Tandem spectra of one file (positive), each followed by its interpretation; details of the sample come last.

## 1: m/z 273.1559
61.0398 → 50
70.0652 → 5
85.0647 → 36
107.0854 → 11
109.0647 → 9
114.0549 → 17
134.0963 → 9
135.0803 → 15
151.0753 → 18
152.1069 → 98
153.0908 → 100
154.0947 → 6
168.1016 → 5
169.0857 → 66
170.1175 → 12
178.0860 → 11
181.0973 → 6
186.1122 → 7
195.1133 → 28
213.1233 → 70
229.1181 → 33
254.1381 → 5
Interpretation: Small ions: 170.1175 C9H16NO2+, 152.1069 C9H14NO+, 135.0803 C9H11O+, 134.0963 C9H12N+, 114.0549 C5H8NO2+, 109.0647 C7H9O+, 107.0854 C8H11+, 85.0647 C5H9O+, 70.0652 C4H8N+. Formula candidates: C11H21N4O4+, score 0.17. tR 46 s.

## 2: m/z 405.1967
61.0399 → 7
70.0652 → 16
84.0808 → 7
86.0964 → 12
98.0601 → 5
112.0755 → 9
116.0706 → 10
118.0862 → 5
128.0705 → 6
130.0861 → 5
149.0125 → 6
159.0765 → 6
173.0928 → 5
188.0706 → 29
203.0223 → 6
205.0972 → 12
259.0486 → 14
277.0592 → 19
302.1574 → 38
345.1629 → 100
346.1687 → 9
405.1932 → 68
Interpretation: Small ions: 159.0765 C6H11N2O3+, 130.0861 C6H12NO2+, 128.0705 C6H10NO2+, 116.0706 C5H10NO2+, 112.0755 C6H10NO+, 86.0964 C5H12N+, 84.0808 C5H10N+, 70.0652 C4H8N+. tR 56 s.

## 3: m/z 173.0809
67.0543 → 8 "C5H7+"
69.0699 → 22 "C5H9+"
70.0651 → 6
71.0491 → 10 "C4H7O+"
81.0698 → 20 "C6H9+ (C2H4O4 lost)"
84.0807 → 9
85.0647 → 5 "C5H9O+ (C3H4O3 lost)"
86.0963 → 6
95.0491 → 5 "C6H7O+ (C2H6O3 lost)"
99.0440 → 16 "C5H7O2+ (C3H6O2 lost)"
109.0647 → 38 "C7H9O+ (CH2O2 + H2O lost)"
111.0440 → 15 "C6H7O2+ (C2H6O2 lost)"
112.0756 → 100
113.0596 → 8 "C6H9O2+ (C2H4O2 lost)"
127.0752 → 22 "C7H11O2+ (CH2O2 lost)"
128.1068 → 10
130.0862 → 12
137.0596 → 64 "C8H9O2+ (2 H2O lost)"
154.0858 → 5
155.0702 → 16 "C8H11O3+ (H2O lost)"
156.1017 → 11
173.0806 → 24 "precursor"
Interpretation: Ion formula C8H13O4+; adduct and structure open. Confidence 0.97. tR 52 s.

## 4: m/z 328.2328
61.0399 → 9
70.0652 → 13
84.0808 → 6
85.0647 → 7 "C5H9O+"
89.0597 → 78 "C4H9O2+"
98.0601 → 9
99.0443 → 7 "C5H7O2+"
99.0552 → 13
112.0757 → 6
116.0706 → 6
128.0705 → 6
133.0859 → 55 "C6H13O3+"
153.0910 → 6 "C9H13O2+"
159.0761 → 8
177.1122 → 21 "C8H17O4+"
226.1424 → 6
239.1493 → 7 "C10H23O6+ (C4H11NO lost)"
268.1183 → 8
268.1545 → 10
283.1750 → 100 "C12H27O7+ (C2H7N lost)"
284.1782 → 7
311.1628 → 7
Interpretation: Tentative composition C14H34NO7+. Confidence 0.66. tR 47 s.
Structure candidates for C14H30O7 [M+NH4]+, most likely first: CCOCCOCCOCCOCCOCCOCCO 19% | CCC(O)COCCOCCOCCOCCOCCO 8% | none of these 73%

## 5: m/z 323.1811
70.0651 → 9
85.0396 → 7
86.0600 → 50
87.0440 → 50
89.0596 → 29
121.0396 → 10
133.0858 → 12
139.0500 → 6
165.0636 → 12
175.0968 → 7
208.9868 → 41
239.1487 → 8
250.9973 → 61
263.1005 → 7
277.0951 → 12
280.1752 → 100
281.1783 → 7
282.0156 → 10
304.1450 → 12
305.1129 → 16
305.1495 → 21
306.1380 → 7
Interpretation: Losses from the precursor: HNCO to 280.1752. Small ions: 133.0858 C6H13O3+, 89.0596 C4H9O2+, 87.0440 C4H7O2+, 86.0600 C4H8NO+, 85.0396 C3H5N2O+, 70.0651 C4H8N+. tR 54 s.

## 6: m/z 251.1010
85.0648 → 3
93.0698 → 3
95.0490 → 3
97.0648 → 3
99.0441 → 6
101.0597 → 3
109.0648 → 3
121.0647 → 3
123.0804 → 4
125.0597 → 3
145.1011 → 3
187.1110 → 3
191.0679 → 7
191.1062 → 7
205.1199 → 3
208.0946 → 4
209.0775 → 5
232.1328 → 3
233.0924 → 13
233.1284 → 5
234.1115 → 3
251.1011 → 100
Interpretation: Losses from the precursor: HNCO to 208.0946. Small ions: 125.0597 C7H9O2+, 123.0804 C8H11O+, 121.0647 C8H9O+, 109.0648 C7H9O+, 101.0597 C5H9O2+, 99.0441 C5H7O2+, 97.0648 C6H9O+, 95.0490 C6H7O+, 93.0698 C7H9+, 85.0648 C5H9O+. tR 64 s.

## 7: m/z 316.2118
70.0651 → 15 "C4H8N+"
87.0440 → 28 "C4H7O2+"
116.0705 → 13 "C5H10NO2+"
149.0597 → 11 "C9H9O2+"
150.0630 → 9
152.1068 → 21 "C9H14NO+"
159.0650 → 14 "C7H11O4+"
175.0051 → 10
176.0914 → 19 "C7H14NO4+"
212.1404 → 8
213.0206 → 10
214.1436 → 11 "C11H20NO3+"
216.1228 → 76 "C10H18NO4+"
218.9948 → 33
229.1010 → 9
245.0103 → 9
255.0805 → 38
257.0104 → 18
273.0912 → 28
275.0209 → 33
293.0315 → 27
316.2124 → 100 "precursor"
Interpretation: Tentative composition C16H30NO5+. Confidence 0.51. tR 50 s.
Structure candidates for C16H29NO5 [M+H]+, most likely first: COC(=O)CCC(=O)OCCN1C(C)(C)CC(O)CC1(C)C 7% | C=C(CC(=O)OC)OOCCN1C(C)(C)CC(O)CC1(C)C 3% | none of these 90%

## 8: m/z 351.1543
70.0652 → 7 "C4H8N+"
84.0808 → 3 "C5H10N+"
85.0647 → 3 "C5H9O+"
86.0964 → 4 "C5H12N+"
93.0699 → 5 "C7H9+"
95.0491 → 5 "C6H7O+"
99.0441 → 4 "C5H7O2+"
110.0713 → 3
116.0705 → 3 "C5H10NO2+"
120.0807 → 10 "C8H10N+"
121.0396 → 17 "C6H5N2O+"
125.0960 → 3 "C8H13O+"
135.0803 → 5 "C9H11O+"
136.0753 → 3 "C8H10NO+"
139.0501 → 9 "C6H7N2O2+"
150.0639 → 6
153.0908 → 9 "C9H13O2+"
291.1320 → 3
292.1165 → 3
333.1446 → 31 "C17H21N2O5+ (H2O lost)"
334.1337 → 4
351.1544 → 100 "precursor"
Interpretation: Tentative composition C17H23N2O6+. The call may need more than this one scan. Confidence 0.58. tR 58 s.

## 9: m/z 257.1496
83.0855 → 20 "C6H11+"
84.0443 → 30 "C4H6NO+"
89.0596 → 61 "C4H9O2+"
95.0490 → 47 "C6H7O+"
95.0854 → 19 "C7H11+"
99.0440 → 20 "C5H7O2+"
101.0708 → 20 "C4H9N2O+"
109.0647 → 24 "C7H9O+"
111.0804 → 100 "C7H11O+"
128.1069 → 20 "C7H14NO+"
129.0655 → 38 "C5H9N2O2+"
130.0498 → 77 "C5H8NO3+"
133.0858 → 36 "C6H13O3+"
137.0959 → 20 "C9H13O+"
139.0752 → 45 "C8H11O2+"
147.0762 → 47 "C5H11N2O3+"
151.0754 → 22 "C9H11O2+"
179.1060 → 24 "C11H15O2+ (CH6N2O2 lost)"
197.1160 → 39
239.1017 → 29
239.1502 → 37
257.1490 → 43 "precursor"
Interpretation: C12H21N2O4+; most likely C12H20N2O4 as [M+H]+. No structure assigned. Confidence 0.84. tR 63 s.

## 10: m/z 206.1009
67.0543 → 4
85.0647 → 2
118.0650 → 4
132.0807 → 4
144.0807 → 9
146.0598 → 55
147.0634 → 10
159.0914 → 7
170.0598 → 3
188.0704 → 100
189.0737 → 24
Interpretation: Likely Tryptophan, NC(Cc1c[nH]c2ccccc12)C(=O)O (C11H12N2O2, [M+H]+). The selected precursor is its M+1 isotope peak. Confidence 0.74. tR 51 s.

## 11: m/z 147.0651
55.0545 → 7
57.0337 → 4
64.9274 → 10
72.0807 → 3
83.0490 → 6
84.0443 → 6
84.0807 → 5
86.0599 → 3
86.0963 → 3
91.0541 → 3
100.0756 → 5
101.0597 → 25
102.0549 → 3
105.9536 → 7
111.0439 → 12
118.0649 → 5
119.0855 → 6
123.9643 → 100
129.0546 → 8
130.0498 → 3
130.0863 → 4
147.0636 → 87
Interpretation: Ion formula C6H11O4+; adduct and structure open. tR 50 s.

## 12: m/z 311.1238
70.0652 → 5 "C4H8N+"
81.0699 → 4 "C6H9+"
90.0549 → 3 "C3H8NO2+"
95.0491 → 3 "C6H7O+"
99.0442 → 3 "C5H7O2+"
109.0647 → 9 "C7H9O+"
110.0713 → 13
121.0395 → 27 "C6H5N2O+"
127.0754 → 4 "C7H11O2+"
136.0756 → 3 "C8H10NO+"
137.0597 → 13 "C8H9O2+"
139.0501 → 59 "C6H7N2O2+"
140.0540 → 3
156.0766 → 13
250.1452 → 3
266.1510 → 4
275.1035 → 4 "C14H15N2O4+ (2 H2O lost)"
292.1259 → 3
293.1133 → 41 "C14H17N2O5+ (H2O lost)"
293.1496 → 5
294.1150 → 3
311.1230 → 100 "precursor"
Interpretation: Tentative composition C14H19N2O6+. This scan alone may not settle the call. Confidence 0.78. tR 45 s.

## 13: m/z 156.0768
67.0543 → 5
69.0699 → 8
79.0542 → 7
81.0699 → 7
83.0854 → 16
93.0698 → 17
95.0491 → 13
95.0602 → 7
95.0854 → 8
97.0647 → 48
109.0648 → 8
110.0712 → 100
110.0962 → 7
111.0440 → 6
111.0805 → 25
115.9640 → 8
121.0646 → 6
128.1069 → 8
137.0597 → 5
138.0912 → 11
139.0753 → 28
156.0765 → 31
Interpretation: Losses from the precursor: CH2O2 to 110.0712. Small ions: 111.0805 C7H11O+, 111.0440 C6H7O2+, 110.0712 C5H8N3+, 109.0648 C7H9O+, 97.0647 C6H9O+, 95.0854 C7H11+, 95.0602 C5H7N2+, 95.0491 C6H7O+, 93.0698 C7H9+, 83.0854 C6H11+, 81.0699 C6H9+, 79.0542 C6H7+, 67.0543 C5H7+. Formula candidates: C6H10N3O2+, score 0.22. tR 62 s.

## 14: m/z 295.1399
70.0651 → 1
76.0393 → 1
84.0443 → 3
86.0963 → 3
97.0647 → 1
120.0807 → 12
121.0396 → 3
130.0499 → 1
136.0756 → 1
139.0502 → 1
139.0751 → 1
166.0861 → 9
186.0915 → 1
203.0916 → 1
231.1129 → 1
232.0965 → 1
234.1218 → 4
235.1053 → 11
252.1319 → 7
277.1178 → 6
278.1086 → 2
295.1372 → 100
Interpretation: Small ions: 139.0502 C6H7N2O2+, 136.0756 C8H10NO+, 130.0499 C5H8NO3+, 120.0807 C8H10N+, 97.0647 C6H9O+, 86.0963 C5H12N+, 84.0443 C4H6NO+, 76.0393 C2H6NO2+, 70.0651 C4H8N+. tR 52 s.

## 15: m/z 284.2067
70.0652 → 4
89.0596 → 69 "C4H9O2+"
90.0630 → 3
112.0869 → 3
131.0003 → 3
133.0859 → 51 "C6H13O3+"
134.0889 → 2
151.0965 → 4 "C6H15O4+"
155.0927 → 3
174.9899 → 4
177.1121 → 9
193.0004 → 3
195.1231 → 4
202.9846 → 3
220.9954 → 7
239.0059 → 5
239.1487 → 100 "C10H23O6+ (C2H7N lost)"
240.1521 → 6
244.0115 → 12
267.1336 → 2
Interpretation: Tentatively 3,6,9,12,15-Pentaoxaheptadecan-1-ol, CCOCCOCCOCCOCCOCCO (C12H26O6, [M+NH4]+). Confidence 0.53. tR 48 s.
Structure candidates for C12H26O6 [M+NH4]+, most likely first: 3,6,9,12,15-Pentaoxaheptadecan-1-ol, CCOCCOCCOCCOCCOCCO 53% | none of these 47%

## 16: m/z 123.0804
53.0389 → 2 "C4H5+ (C4H6O lost)"
55.0182 → 3 "C3H3O+ (C5H8 lost)"
55.0545 → 4 "C4H7+ (C4H4O lost)"
67.0543 → 31 "C5H7+ (C3H4O lost)"
69.0335 → 2 "C4H5O+ (C4H6 lost)"
79.0542 → 14 "C6H7+ (C2H4O lost)"
80.0495 → 14
81.0335 → 5 "C5H5O+ (C3H6 lost)"
81.0447 → 2
81.0699 → 22 "C6H9+ (C2H2O lost)"
83.0603 → 2
93.0699 → 11 "C7H9+ (CH2O lost)"
94.0732 → 3
95.0491 → 39 "C6H7O+ (C2H4 lost)"
95.0855 → 46 "C7H11+ (CO lost)"
96.0443 → 16
96.0808 → 4
96.0887 → 3
105.0335 → 6
105.0699 → 7 "C8H9+ (H2O lost)"
112.0391 → 2
123.0803 → 100 "precursor"
Interpretation: C8H11O+; most likely C8H10O as [M+H]+. No structure assigned. Confidence 0.84. tR 63 s.

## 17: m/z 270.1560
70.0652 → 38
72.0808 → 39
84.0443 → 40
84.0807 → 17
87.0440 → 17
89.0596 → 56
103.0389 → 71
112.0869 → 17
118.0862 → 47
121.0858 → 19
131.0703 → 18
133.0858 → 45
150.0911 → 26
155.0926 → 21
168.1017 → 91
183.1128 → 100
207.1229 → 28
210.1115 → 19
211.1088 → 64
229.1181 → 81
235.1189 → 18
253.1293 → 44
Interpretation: Losses from the precursor: NH3 to 253.1293, H2O + NH3 to 235.1189. Small ions: 155.0926 C6H11N4O+, 150.0911 C9H12NO+, 133.0858 C6H13O3+, 121.0858 C5H13O3+, 118.0862 C5H12NO2+, 112.0869 C5H10N3+, 89.0596 C4H9O2+, 84.0807 C5H10N+, 84.0443 C4H6NO+, 72.0808 C4H10N+, 70.0652 C4H8N+. tR 49 s.

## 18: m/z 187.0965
57.0337 → 22 "C3H5O+"
67.0543 → 100 "C5H7+"
81.0698 → 46 "C6H9+"
85.0283 → 26 "C4H5O2+"
85.0647 → 46 "C5H9O+"
87.0440 → 42 "C4H7O2+"
95.0490 → 21 "C6H7O+ (C3H8O3 lost)"
95.0854 → 28 "C7H11+ (C2H4O4 lost)"
109.0648 → 21 "C7H9O+ (C2H6O3 lost)"
113.0596 → 37 "C6H9O2+ (C3H6O2 lost)"
115.0389 → 27 "C5H7O3+ (C4H8O lost)"
123.0803 → 90 "C8H11O+ (CH2O2 + H2O lost)"
124.1120 → 20
126.0912 → 76
127.0752 → 23 "C7H11O2+ (C2H4O2 lost)"
141.0909 → 45 "C8H13O2+ (CH2O2 lost)"
146.0599 → 61
151.0752 → 68 "C9H11O2+ (2 H2O lost)"
169.0856 → 42 "C9H13O3+ (H2O lost)"
169.1334 → 22
170.1174 → 49
187.0967 → 51 "precursor"
Interpretation: C9H15O4+; most likely C9H14O4 as [M+H]+. No structure assigned. Confidence 0.79. tR 62 s.

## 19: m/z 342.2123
61.0398 → 35
70.0652 → 71
85.0647 → 33 "C5H9O+"
87.0439 → 28 "C4H7O2+"
89.0596 → 48 "C4H9O2+"
99.0552 → 57
103.0389 → 73 "C4H7O3+"
105.0334 → 67 "C7H5O+"
110.0712 → 24
112.0757 → 35
116.0704 → 23
128.0706 → 25
128.0818 → 26
130.0862 → 32
133.0859 → 28 "C6H13O3+"
156.0766 → 29
163.0752 → 100 "C10H11O2+"
282.1340 → 28
296.1604 → 23
297.1538 → 42 "C12H25O8+ (C2H7N lost)"
324.1512 → 24
325.1392 → 27
Interpretation: Tentative composition C14H32NO8+. This scan alone may not settle the call. Confidence 0.90. tR 57 s.

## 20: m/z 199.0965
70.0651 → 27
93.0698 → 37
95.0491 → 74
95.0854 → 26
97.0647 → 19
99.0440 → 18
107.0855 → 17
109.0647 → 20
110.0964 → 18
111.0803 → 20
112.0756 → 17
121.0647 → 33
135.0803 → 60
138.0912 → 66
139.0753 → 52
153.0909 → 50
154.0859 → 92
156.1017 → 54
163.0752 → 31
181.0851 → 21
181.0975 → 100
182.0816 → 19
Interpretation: Losses from the precursor: 2 H2O to 163.0752, CH2O2 to 153.0909, C2H4O2 to 139.0753, CH2O2 + H2O to 135.0803. Small ions: 154.0859 C8H12NO2+, 138.0912 C8H12NO+, 135.0803 C9H11O+, 121.0647 C8H9O+, 111.0803 C7H11O+, 109.0647 C7H9O+, 107.0855 C8H11+, 99.0440 C5H7O2+, 97.0647 C6H9O+, 95.0854 C7H11+, 95.0491 C6H7O+, 93.0698 C7H9+, 70.0651 C4H8N+. tR 51 s.

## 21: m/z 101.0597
53.0389 → 2
55.0181 → 3
55.0545 → 100 "C4H7+ (CH2O2 lost)"
56.0498 → 16
56.0578 → 4
56.9651 → 3
57.0337 → 4 "C3H5O+ (C2H4O lost)"
57.0701 → 4
58.0653 → 2
59.0494 → 30 "C3H7O+ (C2H2O lost)"
60.0446 → 6
61.0398 → 4
72.0444 → 4
72.0808 → 3
73.0648 → 2
74.0600 → 2
79.0179 → 2
83.0127 → 6
83.0491 → 36 "C5H7O+ (H2O lost)"
84.0443 → 5
85.0283 → 26 "C4H5O2+ (CH4 lost)"
101.0597 → 46 "precursor"
Interpretation: Tentatively 5-valerolactone, O=C1CCCCO1 or a related isomer (C5H8O2, [M+H]+). Confidence 0.52. tR 60 s.
Structure candidates for C5H8O2 [M+H]+, most likely first: 5-valerolactone, O=C1CCCCO1 27% | Gamma-Valerolactone, CC1CCC(=O)O1 6% | 4-pentenoic acid, C=CCCC(=O)O 4% | none of these 63%

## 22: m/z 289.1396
61.0399 → 54
70.0652 → 100 "C4H8N+"
85.0647 → 45 "C5H9O+"
101.0597 → 31 "C5H9O2+"
112.0757 → 21 "C6H10NO+"
114.0551 → 22 "C5H8NO2+"
115.0865 → 17 "C5H11N2O+"
116.0705 → 36 "C5H10NO2+"
121.1010 → 18 "C9H13+"
125.0597 → 17 "C7H9O2+"
158.1174 → 19 "C8H16NO2+"
165.0908 → 19 "C10H13O2+"
167.1066 → 67 "C10H15O2+"
183.1015 → 58 "C10H15O3+"
197.0925 → 19 "C9H13N2O3+ (C3H8O3 lost)"
226.1435 → 28
227.1389 → 30 "C11H19N2O3+ (CH2O3 lost)"
230.1383 → 18 "C11H20NO4+ (CHNO2 lost)"
239.1026 → 33 "C11H15N2O4+ (CH6O2 lost)"
253.1187 → 44 "C12H17N2O4+ (2 H2O lost)"
257.1129 → 24 "C11H17N2O5+ (CH4O lost)"
271.1286 → 37 "C12H19N2O5+ (H2O lost)"
Interpretation: C12H21N2O6+; most likely C12H20N2O6 as [M+H]+. No structure assigned. Confidence 0.75. tR 64 s.

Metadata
Source given for the study: built environment
Mass spectrometer: Q Exactive
Sample metadata: surface location: door_handle_lab; extract: 50% ethanol; material: metal surface swab; setting: research building; method: C18 positive ESI Q Exactive Plus
Title: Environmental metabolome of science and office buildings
